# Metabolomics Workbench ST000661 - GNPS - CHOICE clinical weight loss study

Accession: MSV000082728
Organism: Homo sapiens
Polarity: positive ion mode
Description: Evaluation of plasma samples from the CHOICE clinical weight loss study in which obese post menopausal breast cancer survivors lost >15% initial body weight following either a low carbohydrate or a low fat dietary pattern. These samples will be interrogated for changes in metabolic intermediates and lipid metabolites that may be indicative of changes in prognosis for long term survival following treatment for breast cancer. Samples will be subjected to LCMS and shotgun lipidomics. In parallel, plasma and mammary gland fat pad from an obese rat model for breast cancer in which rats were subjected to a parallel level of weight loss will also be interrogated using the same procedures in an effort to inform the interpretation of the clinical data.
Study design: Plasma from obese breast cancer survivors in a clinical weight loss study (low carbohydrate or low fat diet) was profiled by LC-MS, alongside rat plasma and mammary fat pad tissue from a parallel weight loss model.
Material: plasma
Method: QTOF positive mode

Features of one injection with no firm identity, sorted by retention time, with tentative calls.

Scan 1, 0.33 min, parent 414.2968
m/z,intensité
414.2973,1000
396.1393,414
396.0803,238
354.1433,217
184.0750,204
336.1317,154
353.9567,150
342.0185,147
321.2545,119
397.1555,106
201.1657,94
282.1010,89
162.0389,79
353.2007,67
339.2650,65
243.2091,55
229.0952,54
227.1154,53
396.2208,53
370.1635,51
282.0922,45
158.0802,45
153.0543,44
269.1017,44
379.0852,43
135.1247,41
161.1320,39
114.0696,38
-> Neutral losses: C2H5NO2 to 339.2650. Small ions: 161.1320 C12H17+.

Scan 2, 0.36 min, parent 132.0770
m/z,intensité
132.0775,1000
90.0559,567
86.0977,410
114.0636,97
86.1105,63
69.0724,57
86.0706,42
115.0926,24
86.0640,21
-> Tentative composition C4H10N3O2+. This ion alone may not settle the call.

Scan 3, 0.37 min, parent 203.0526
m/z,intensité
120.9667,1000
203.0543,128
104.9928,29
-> Tentative composition C7H8N4NaO2+. This ion alone may not settle the call. Some main peaks are unassigned, so the spectrum may be mixed.

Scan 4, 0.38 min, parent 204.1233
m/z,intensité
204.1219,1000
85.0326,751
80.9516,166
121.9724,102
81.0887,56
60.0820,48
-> Tentative composition C9H18NO4+. A better scan would help confirm this.

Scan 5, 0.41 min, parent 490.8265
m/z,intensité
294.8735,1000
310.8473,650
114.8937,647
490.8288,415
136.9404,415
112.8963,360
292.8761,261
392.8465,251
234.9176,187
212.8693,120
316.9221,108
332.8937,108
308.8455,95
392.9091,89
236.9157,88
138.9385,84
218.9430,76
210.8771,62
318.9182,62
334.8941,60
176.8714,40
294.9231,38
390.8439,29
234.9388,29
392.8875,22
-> Reads as inorganic or metal-containing ion.

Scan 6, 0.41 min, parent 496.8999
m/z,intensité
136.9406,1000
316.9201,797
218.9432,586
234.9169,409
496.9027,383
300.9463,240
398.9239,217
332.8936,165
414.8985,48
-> Reads as inorganic or metal-containing ion.

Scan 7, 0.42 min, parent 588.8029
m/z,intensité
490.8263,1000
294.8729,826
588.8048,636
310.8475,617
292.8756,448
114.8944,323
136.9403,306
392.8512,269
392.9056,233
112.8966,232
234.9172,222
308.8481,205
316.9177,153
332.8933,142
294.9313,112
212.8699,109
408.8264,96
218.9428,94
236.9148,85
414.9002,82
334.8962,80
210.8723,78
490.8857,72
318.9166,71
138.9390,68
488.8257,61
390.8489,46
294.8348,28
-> Reads as inorganic or metal-containing ion.

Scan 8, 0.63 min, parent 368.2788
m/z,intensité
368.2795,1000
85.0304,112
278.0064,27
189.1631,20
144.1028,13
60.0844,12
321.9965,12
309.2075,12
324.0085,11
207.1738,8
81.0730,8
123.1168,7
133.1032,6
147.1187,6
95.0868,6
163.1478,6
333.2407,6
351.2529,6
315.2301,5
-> The ion is C21H38NO4+. A better scan would help confirm this.

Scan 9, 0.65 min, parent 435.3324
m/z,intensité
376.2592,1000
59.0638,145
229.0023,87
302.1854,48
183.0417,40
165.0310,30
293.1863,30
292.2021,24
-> Neutral losses: C3H9N to 376.2592. Formula candidates: C24H43N4O3+ 0.15.

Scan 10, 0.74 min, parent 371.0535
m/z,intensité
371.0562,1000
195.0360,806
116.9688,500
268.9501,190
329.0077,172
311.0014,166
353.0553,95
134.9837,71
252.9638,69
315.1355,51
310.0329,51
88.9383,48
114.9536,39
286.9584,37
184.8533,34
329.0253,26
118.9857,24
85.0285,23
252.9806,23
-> Reads as metal adduct ion.

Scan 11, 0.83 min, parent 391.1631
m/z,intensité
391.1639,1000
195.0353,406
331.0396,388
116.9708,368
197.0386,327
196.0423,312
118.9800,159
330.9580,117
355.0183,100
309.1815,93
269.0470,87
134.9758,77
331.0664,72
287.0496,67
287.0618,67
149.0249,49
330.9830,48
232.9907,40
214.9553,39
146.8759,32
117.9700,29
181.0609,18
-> Tentative composition C21H24N2NaO4+. This ion alone may not settle the call.

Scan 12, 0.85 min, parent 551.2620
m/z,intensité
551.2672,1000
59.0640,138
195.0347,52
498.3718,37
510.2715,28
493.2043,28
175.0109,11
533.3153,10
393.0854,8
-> Tentative composition C24H45N2O8P2+. This ion alone may not settle the call.

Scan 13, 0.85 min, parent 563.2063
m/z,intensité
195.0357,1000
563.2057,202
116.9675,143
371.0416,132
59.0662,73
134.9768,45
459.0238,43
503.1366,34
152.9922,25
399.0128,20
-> Unknown.

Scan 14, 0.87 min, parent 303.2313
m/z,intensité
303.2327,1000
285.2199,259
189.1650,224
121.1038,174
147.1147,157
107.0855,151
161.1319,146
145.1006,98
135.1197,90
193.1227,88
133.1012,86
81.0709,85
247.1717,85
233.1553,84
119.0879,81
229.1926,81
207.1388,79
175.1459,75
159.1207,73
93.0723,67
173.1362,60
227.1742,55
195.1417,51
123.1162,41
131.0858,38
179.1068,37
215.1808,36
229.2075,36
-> The ion is C20H31O2+.

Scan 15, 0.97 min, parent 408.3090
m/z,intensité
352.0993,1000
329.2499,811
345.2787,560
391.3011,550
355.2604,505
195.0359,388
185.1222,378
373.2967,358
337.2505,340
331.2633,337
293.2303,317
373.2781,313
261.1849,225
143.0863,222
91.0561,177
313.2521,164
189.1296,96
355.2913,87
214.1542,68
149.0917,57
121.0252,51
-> Tentative composition C24H42NO4+.

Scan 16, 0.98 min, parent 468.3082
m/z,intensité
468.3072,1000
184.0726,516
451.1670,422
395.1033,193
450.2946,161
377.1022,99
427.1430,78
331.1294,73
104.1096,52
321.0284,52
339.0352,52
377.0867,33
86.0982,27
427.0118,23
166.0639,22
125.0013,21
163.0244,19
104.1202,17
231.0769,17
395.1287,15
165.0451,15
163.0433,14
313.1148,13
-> Tentative composition C22H47NO7P+. A better scan would help confirm this.

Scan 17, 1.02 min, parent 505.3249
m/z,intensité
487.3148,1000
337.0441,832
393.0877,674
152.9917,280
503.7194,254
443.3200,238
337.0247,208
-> [M+H]+ of C24H40N8O4; best candidate, uncertain: dipyridamole, OCCN(CCO)c1nc(N2CCCCC2)c2nc(N(CCO)CCO)nc(N3CCCCC3)c2n1.

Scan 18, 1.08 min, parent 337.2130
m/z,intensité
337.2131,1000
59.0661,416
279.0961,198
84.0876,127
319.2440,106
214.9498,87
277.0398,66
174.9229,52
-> Tentative composition C18H34KO3+. This ion alone may not settle the call.

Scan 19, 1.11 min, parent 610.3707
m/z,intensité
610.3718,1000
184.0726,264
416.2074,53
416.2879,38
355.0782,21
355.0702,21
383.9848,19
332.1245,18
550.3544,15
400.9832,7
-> Tentative composition C29H57NO10P+.
Assigned peaks: 610.3718 C29H57NO10P+ (precursor); 355.0782 C12H20O10P+; 184.0726 C9H12O4+•
